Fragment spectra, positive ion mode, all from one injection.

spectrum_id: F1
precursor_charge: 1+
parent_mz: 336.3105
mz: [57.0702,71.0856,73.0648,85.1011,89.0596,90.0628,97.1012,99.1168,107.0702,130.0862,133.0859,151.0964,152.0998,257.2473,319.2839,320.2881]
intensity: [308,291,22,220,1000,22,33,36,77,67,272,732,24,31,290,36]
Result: Likely Triethylene Glycol Monododecyl Ether, CCCCCCCCCCCCOCCOCCOCCO or a close isomer (C18H38O4, [M+NH4]+). Confidence 0.79. Retention 7.3 min.
Peaks:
- 57.0702: C4H9+
- 71.0856: C5H11+
- 85.1011: C6H13+
- 107.0702: C4H11O3+
- 151.0964: C6H15O4+ loss of C12H27N
- 319.2839: C18H39O4+ loss of NH3
Ranked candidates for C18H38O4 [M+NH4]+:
- Triethylene Glycol Monododecyl Ether, CCCCCCCCCCCCOCCOCCOCCO 79%
- 2-[2-[2-(10-methylundecoxy)ethoxy]ethoxy]ethanol, CC(C)CCCCCCCCCOCCOCCOCCO 3%
- other 18%

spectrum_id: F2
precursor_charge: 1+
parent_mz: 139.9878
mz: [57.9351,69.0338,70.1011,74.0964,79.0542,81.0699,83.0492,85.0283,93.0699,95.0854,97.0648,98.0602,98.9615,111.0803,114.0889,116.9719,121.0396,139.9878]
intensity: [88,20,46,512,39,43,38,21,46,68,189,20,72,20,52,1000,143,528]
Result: Reads as inorganic or metal-containing ion. This scan alone may not settle the call. Confidence 0.78. Retention 7.3 min.

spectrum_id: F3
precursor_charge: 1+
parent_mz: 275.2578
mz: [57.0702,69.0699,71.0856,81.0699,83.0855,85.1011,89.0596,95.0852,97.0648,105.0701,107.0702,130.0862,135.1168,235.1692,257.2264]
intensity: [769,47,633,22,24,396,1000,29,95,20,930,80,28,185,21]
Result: Likely 2-(2-dodecoxyethoxy)ethanol, CCCCCCCCCCCCOCCOCCO or a close isomer (C16H34O3, [M+H]+). Likely class: Organooxygen compounds. Confidence 0.76. Retention 7.4 min.
Peaks:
- 57.0702: C4H9+
- 69.0699: C5H9+
- 71.0856: C5H11+
- 85.1011: C6H13+ loss of C10H22O3
- 97.0648: C6H9O+ loss of C10H26O2
- 107.0702: C4H11O3+ loss of C12H24
Ranked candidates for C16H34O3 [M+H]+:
- 2-(2-dodecoxyethoxy)ethanol, CCCCCCCCCCCCOCCOCCO 76%
- other 24%

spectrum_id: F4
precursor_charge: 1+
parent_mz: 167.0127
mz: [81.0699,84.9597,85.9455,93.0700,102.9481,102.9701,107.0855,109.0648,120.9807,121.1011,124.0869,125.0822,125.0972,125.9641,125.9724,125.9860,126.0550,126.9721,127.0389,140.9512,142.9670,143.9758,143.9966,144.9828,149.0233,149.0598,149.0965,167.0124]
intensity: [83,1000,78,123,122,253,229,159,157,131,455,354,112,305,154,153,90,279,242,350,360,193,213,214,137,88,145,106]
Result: Reads as inorganic or metal-containing ion. This scan alone may not settle the call. Confidence 0.78. Retention 7.4 min.

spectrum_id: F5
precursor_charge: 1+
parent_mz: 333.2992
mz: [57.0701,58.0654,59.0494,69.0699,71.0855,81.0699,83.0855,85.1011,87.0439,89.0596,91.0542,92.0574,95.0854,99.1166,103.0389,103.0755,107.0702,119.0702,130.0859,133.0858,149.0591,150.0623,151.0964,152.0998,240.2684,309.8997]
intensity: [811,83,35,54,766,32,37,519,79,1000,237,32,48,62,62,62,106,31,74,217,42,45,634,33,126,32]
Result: Tentatively 2-[2-(2-tridecoxyethoxy)ethoxy]ethanol, CCCCCCCCCCCCCOCCOCCOCCO or a related isomer (C19H40O4, [M+H]+). Likely class: Organooxygen compounds. Confidence 0.56. Retention 7.4 min.
Peaks:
- 57.0701: C4H9+
- 69.0699: C5H9+
- 71.0855: C5H11+
- 85.1011: C6H13+
- 87.0439: C4H7O2+
- 91.0542: C7H7+
- 95.0854: C7H11+
- 99.1166: C7H15+
- 103.0389: C4H7O3+
- 103.0755: C5H11O2+
- 107.0702: C4H11O3+
- 151.0964: C6H15O4+ loss of C13H26
Ranked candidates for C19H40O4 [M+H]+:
- 2-[2-(2-tridecoxyethoxy)ethoxy]ethanol, CCCCCCCCCCCCCOCCOCCOCCO 56%
- 2-[2-[2-(11-methyldodecoxy)ethoxy]ethoxy]ethanol, CC(C)CCCCCCCCCCOCCOCCOCCO 6%
- other 38%

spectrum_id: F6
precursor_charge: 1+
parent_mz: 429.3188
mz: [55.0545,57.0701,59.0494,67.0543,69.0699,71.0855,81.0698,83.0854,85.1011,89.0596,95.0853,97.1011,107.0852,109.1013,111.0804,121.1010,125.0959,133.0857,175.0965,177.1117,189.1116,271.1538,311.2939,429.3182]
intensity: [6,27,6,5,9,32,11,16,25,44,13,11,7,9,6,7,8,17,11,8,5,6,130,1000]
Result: Likely formula C22H46O6 ([M+Na]+, ion C22H46NaO6+). Another ion of the same compound would help confirm this. Confidence 0.77. Retention 7.4 min.
Peaks:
- 55.0545: C4H7+
- 57.0701: C4H9+
- 59.0494: C3H7O+
- 69.0699: C5H9+
- 71.0855: C5H11+
- 81.0698: C6H9+
- 83.0854: C6H11+
- 85.1011: C6H13+
- 95.0853: C7H11+
- 97.1011: C7H13+
- 107.0852: C8H11+
- 109.1013: C8H13+
- 111.0804: C7H11O+
- 121.1010: C9H13+
- 125.0959: C8H13O+
- 175.0965: C8H15O4+
- 311.2939: C20H39O2+ loss of C2H7NaO4
- 429.3182: C22H46NaO6+ (precursor)

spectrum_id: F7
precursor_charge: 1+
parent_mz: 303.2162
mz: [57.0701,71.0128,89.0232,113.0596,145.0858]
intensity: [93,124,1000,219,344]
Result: [M+H]+ of C16H30O5; best candidate, uncertain: dibutyl 2-butoxybutanedioate, CCCCOC(=O)CC(OCCCC)C(=O)OCCCC. Confidence 0.59. Retention 7.4 min.
Peaks:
- 57.0701: C4H9+
- 71.0128: C3H3O2+
- 89.0232: C3H5O3+
- 113.0596: C6H9O2+ loss of C10H22O3
- 145.0858: C7H13O3+ loss of C9H18O2
Ranked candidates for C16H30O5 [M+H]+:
- dibutyl 2-butoxybutanedioate, CCCCOC(=O)CC(OCCCC)C(=O)OCCCC 59%
- bis(2-methylpropyl) 2-(2-methylpropoxy)butanedioate, CC(C)COC(=O)CC(OCC(C)C)C(=O)OCC(C)C 9%
- other 32%

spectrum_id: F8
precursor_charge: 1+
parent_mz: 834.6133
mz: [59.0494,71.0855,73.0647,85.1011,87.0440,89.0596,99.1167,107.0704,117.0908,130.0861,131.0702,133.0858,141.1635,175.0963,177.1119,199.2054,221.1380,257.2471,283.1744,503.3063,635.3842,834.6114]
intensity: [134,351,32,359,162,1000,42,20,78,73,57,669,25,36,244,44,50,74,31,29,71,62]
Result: Tentatively CCCCCCCCCCCCCOCCOCCOCCOCCOCCOCCOCCOCCOCCOCCOCCOCCOCCOCCO or a related isomer (C41H84O15, [M+NH4]+). Likely class: Organooxygen compounds. Confidence 0.51. Retention 7.4 min.
Peaks:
- 59.0494: C3H7O+
- 71.0855: C5H11+
- 85.1011: C6H13+
- 87.0440: C4H7O2+
- 89.0596: C4H9O2+
- 99.1167: C7H15+
- 117.0908: C6H13O2+
- 131.0702: C6H11O3+
- 133.0858: C6H13O3+
- 177.1119: C8H17O4+
- 199.2054: C13H27O+
- 221.1380: C10H21O5+
- 257.2471: C16H33O2+
- 635.3842: C28H59O15+ loss of C13H29N
- 834.6114: C41H88NO15+ (precursor)
Ranked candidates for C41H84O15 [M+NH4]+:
- CCCCCCCCCCCCCOCCOCCOCCOCCOCCOCCOCCOCCOCCOCCOCCOCCOCCOCCO 37%
- CC(C)CCCCCCCCCCOCCOCCOCCOCCOCCOCCOCCOCCOCCOCCOCCOCCOCCOCCO 5%
- other 58%

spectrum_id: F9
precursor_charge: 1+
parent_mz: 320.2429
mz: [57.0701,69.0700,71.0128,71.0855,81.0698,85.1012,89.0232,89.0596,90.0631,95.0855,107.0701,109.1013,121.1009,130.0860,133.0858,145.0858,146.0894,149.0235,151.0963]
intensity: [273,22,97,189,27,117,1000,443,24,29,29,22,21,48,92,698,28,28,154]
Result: [M+NH4]+ of C16H30O5; best candidate, uncertain: dibutyl 2-butoxybutanedioate, CCCCOC(=O)CC(OCCCC)C(=O)OCCCC. Confidence 0.50. Retention 7.4 min.
Peaks:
- 57.0701: C4H9+
- 71.0128: C3H3O2+
- 71.0855: C5H11+
- 85.1012: C6H13+
- 89.0232: C3H5O3+
- 89.0596: C4H9O2+
- 133.0858: C6H13O3+ loss of C10H21NO2
- 145.0858: C7H13O3+ loss of C9H21NO2
- 151.0963: C6H15O4+ loss of C10H19NO
Ranked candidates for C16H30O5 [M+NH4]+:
- dibutyl 2-butoxybutanedioate, CCCCOC(=O)CC(OCCCC)C(=O)OCCCC 50%
- bis(2-methylpropyl) 2-(2-methylpropoxy)butanedioate, CC(C)COC(=O)CC(OCC(C)C)C(=O)OCC(C)C 15%
- bis(2-methylpropyl) 2-butoxybutanedioate, CCCCOC(CC(=O)OCC(C)C)C(=O)OCC(C)C 4%
- other 31%

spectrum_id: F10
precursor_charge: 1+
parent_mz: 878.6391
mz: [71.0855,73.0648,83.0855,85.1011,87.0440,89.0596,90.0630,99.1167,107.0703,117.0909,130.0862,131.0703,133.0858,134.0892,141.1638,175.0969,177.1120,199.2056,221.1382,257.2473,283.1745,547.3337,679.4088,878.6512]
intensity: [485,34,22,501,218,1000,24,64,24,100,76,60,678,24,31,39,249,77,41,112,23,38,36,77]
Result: Tentatively CCCCCCCCCCCCCOCCOCCOCCOCCOCCOCCOCCOCCOCCOCCOCCOCCOCCOCCOCCO or a related isomer (C43H88O16, [M+NH4]+). Likely class: Organooxygen compounds. Confidence 0.52. Retention 7.4 min.
Peaks:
- 71.0855: C5H11+
- 85.1011: C6H13+
- 87.0440: C4H7O2+
- 89.0596: C4H9O2+
- 99.1167: C7H15+
- 117.0909: C6H13O2+
- 131.0703: C6H11O3+
- 133.0858: C6H13O3+
- 177.1120: C8H17O4+
- 199.2056: C13H27O+
- 221.1382: C10H21O5+
- 257.2473: C16H33O2+
Ranked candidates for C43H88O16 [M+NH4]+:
- CCCCCCCCCCCCCOCCOCCOCCOCCOCCOCCOCCOCCOCCOCCOCCOCCOCCOCCOCCO 14%
- other 86%

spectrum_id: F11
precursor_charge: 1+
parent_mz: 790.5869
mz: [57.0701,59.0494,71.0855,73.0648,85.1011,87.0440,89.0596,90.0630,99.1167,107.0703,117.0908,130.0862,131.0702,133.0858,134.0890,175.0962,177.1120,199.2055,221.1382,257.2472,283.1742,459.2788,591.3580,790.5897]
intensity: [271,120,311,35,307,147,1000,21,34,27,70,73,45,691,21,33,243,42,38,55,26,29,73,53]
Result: Likely formula C39H80O14 ([M+NH4]+, ion C39H84NO14+). Likely class: Organooxygen compounds. Confidence 0.88. Retention 7.4 min.
Peaks:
- 57.0701: C4H9+
- 59.0494: C3H7O+
- 71.0855: C5H11+
- 85.1011: C6H13+
- 87.0440: C4H7O2+
- 89.0596: C4H9O2+
- 117.0908: C6H13O2+
- 131.0702: C6H11O3+
- 133.0858: C6H13O3+
- 177.1120: C8H17O4+
- 199.2055: C13H27O+
- 257.2472: C16H33O2+
- 591.3580: C26H55O14+ loss of C13H29N
- 790.5897: C39H84NO14+ (precursor)
Ranked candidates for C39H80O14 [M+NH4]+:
- CCCCCCCCCCCCCOCCOCCOCCOCCOCCOCCOCCOCCOCCOCCOCCOCCOCCO 26%
- CC(C)CCCCCCCCCCOCCOCCOCCOCCOCCOCCOCCOCCOCCOCCOCCOCCOCCO 5%
- other 69%

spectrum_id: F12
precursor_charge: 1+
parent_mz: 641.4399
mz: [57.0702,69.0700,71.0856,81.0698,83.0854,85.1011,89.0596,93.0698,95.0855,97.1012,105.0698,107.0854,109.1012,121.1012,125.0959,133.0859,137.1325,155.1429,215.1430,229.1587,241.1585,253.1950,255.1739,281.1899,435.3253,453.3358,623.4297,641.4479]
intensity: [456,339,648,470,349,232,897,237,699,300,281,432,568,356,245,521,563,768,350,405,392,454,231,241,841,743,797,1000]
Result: Neutral losses: H2O to 623.4297. Small ions: 155.1429 C10H19O+, 137.1325 C10H17+, 133.0859 C6H13O3+, 125.0959 C8H13O+, 121.1012 C9H13+, 109.1012 C8H13+, 107.0854 C8H11+, 105.0698 C8H9+, 97.1012 C7H13+, 95.0855 C7H11+, 93.0698 C7H9+, 89.0596 C4H9O2+, 85.1011 C6H13+, 83.0854 C6H11+, 81.0698 C6H9+, 71.0856 C5H11+, 69.0700 C5H9+, 57.0702 C4H9+. Retention 7.4 min.

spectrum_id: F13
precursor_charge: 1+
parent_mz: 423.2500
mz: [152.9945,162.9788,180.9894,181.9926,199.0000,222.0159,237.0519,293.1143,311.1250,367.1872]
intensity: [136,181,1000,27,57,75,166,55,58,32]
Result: Likely dibutyl 2-dibutoxyphosphorylbutanedioate, CCCCOC(=O)CC(C(=O)OCCCC)P(=O)(OCCCC)OCCCC (C20H39O7P, [M+H]+). Confidence 0.75. Retention 7.4 min.
Peaks:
- 152.9945: C3H6O5P+
- 162.9788: C4H4O5P+
- 180.9894: C4H6O6P+
- 199.0000: C4H8O7P+
- 237.0519: C8H14O6P+ loss of C12H26O
- 293.1143: C12H22O6P+ loss of C8H18O
- 311.1250: C12H24O7P+ loss of C8H16
Ranked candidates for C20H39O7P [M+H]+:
- dibutyl 2-dibutoxyphosphorylbutanedioate, CCCCOC(=O)CC(C(=O)OCCCC)P(=O)(OCCCC)OCCCC 75%
- other 25%

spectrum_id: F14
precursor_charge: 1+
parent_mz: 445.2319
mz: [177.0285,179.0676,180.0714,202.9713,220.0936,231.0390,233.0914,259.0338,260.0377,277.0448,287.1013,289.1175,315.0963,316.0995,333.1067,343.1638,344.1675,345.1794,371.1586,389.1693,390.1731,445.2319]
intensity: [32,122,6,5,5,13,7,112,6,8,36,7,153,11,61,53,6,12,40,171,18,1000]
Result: [M+Na]+ of C20H39O7P; best candidate, uncertain: dibutyl 2-dibutoxyphosphorylbutanedioate, CCCCOC(=O)CC(C(=O)OCCCC)P(=O)(OCCCC)OCCCC. Likely class: Organic phosphonic acids and derivatives. Confidence 0.54. Retention 7.4 min.
Peaks:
- 177.0285: C4H11NaO4P+
- 179.0676: C8H12NaO3+
- 231.0390: C7H13NaO5P+
- 259.0338: C8H13NaO6P+ loss of C12H26O
- 277.0448: C8H15NaO7P+ loss of C12H24
- 287.1013: C11H21NaO5P+ loss of C9H18O2
- 289.1175: C11H23NaO5P+ loss of C9H16O2
- 315.0963: C12H21NaO6P+ loss of C8H18O
- 333.1067: C12H23NaO7P+ loss of C8H16
- 343.1638: C15H29NaO5P+ loss of C5H10O2
- 345.1794: C15H31NaO5P+ loss of C5H8O2
- 371.1586: C16H29NaO6P+ loss of C4H10O
- 389.1693: C16H31NaO7P+ loss of C4H8
- 445.2319: C20H39NaO7P+ (precursor)
Ranked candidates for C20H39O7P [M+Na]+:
- dibutyl 2-dibutoxyphosphorylbutanedioate, CCCCOC(=O)CC(C(=O)OCCCC)P(=O)(OCCCC)OCCCC 54%
- CC(C)COC(=O)CC(C(=O)OCC(C)C)P(=O)(OCC(C)C)OCC(C)C (in silico) 6%
- other 40%

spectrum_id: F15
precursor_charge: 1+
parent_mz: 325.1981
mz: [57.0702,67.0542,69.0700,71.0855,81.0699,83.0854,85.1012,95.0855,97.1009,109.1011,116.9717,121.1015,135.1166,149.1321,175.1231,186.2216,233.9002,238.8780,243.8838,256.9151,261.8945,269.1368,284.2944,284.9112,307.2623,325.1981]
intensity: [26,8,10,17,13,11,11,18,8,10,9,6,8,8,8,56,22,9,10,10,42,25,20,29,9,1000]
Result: Ion formula probably C16H30NaO5+. This scan alone may not settle the call. Retention 7.4 min.

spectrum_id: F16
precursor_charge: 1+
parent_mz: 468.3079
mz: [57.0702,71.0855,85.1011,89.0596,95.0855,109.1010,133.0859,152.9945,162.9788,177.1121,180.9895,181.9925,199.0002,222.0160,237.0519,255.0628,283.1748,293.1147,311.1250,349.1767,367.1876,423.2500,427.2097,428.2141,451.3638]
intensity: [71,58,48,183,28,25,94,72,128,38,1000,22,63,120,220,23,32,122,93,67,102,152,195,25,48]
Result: Ion formula probably C22H47NO7P+. Confidence 0.51. Retention 7.5 min.
Peaks:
- 57.0702: C4H9+
- 71.0855: C5H11+
- 85.1011: C6H13+
- 89.0596: C4H9O2+
- 133.0859: C6H13O3+
- 152.9945: C3H6O5P+
- 162.9788: C4H4O5P+
- 180.9895: C4H6O6P+
- 199.0002: C4H8O7P+
- 237.0519: C8H14O6P+
- 311.1250: C12H24O7P+ loss of C10H23N
- 367.1876: C16H32O7P+ loss of C6H15N
- 423.2500: C20H40O7P+ loss of C2H7N

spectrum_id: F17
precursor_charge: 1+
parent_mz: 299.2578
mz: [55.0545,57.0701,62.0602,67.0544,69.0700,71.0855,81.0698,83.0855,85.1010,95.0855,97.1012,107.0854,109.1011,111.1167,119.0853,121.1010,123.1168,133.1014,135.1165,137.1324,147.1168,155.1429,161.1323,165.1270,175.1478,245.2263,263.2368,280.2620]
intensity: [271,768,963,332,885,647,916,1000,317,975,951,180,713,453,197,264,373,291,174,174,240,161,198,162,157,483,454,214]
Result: Likely formula C18H34O3 ([M+H]+, ion C18H35O3+). Likely class: Fatty Acyls. Confidence 0.83. Retention 7.5 min.
Peaks:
- 55.0545: C4H7+
- 57.0701: C4H9+
- 67.0544: C5H7+
- 69.0700: C5H9+
- 71.0855: C5H11+
- 81.0698: C6H9+
- 83.0855: C6H11+
- 85.1010: C6H13+
- 95.0855: C7H11+
- 97.1012: C7H13+
- 107.0854: C8H11+ loss of C10H24O3
- 109.1011: C8H13+ loss of C10H22O3
- 111.1167: C8H15+ loss of C10H20O3
- 119.0853: C9H11+ loss of C9H24O3
- 121.1010: C9H13+ loss of C9H22O3
- 123.1168: C9H15+ loss of C9H20O3
- 133.1014: C10H13+ loss of C8H22O3
- 135.1165: C10H15+ loss of C8H20O3
- 137.1324: C10H17+ loss of C8H18O3
- 147.1168: C11H15+ loss of C7H20O3
- 155.1429: C10H19O+ loss of C8H16O2
- 161.1323: C12H17+ loss of C6H18O3
- 245.2263: C18H29+ loss of 3 H2O
- 263.2368: C18H31O+ loss of 2 H2O
Ranked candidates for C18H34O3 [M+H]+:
- 9-Oxooctadecanoic acid, CCCCCCCCCC(=O)CCCCCCCC(=O)O 30%
- 10-Oxooctadecanoic acid, CCCCCCCCC(=O)CCCCCCCCC(=O)O 5%
- FA 18:1+1O, CCCCCCCCC1OC1CCCCCCCC(=O)O 4%
- other 61%

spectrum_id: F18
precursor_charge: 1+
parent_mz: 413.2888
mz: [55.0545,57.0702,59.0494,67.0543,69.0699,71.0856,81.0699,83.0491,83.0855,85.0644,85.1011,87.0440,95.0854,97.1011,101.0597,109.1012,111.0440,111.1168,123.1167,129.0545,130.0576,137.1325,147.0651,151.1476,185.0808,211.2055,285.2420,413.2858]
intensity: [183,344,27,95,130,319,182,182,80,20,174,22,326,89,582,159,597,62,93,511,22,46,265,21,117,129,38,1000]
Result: Candidate ion formulas, none certain: C23H41O6+, score 0.73. Top candidate: [M+H]+ of C23H40O6. Assuming C23H41O6+: fragment formulas: 285.2420 C17H33O3+, 211.2055 C14H27O+, 185.0808 C9H13O4+, 147.0651 C6H11O4+, 137.1325 C10H17+, 129.0545 C6H9O3+, 123.1167 C9H15+, 111.1168 C8H15+, 111.0440 C6H7O2+, 109.1012 C8H13+, 101.0597 C5H9O2+, 97.1011 C7H13+, 95.0854 C7H11+, 85.1011 C6H13+, 83.0855 C6H11+, 83.0491 C5H7O+, 81.0699 C6H9+, 71.0856 C5H11+, 69.0699 C5H9+, 67.0543 C5H7+, 59.0494 C3H7O+, 57.0702 C4H9+, 55.0545 C4H7+. Retention 7.5 min.

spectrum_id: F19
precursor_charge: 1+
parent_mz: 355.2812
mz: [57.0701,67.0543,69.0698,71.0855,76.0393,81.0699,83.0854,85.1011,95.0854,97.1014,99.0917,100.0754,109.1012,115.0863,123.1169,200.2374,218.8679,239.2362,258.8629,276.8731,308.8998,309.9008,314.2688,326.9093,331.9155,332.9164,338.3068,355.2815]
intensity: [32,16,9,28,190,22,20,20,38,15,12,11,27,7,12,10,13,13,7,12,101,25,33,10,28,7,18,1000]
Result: Ion formula probably C19H40NaO4+. This scan alone may not settle the call. Retention 7.5 min.

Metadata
Instrument: Q Exactive
Run type: pooled QC
Method: C18 positive ESI Q Exactive Plus
Data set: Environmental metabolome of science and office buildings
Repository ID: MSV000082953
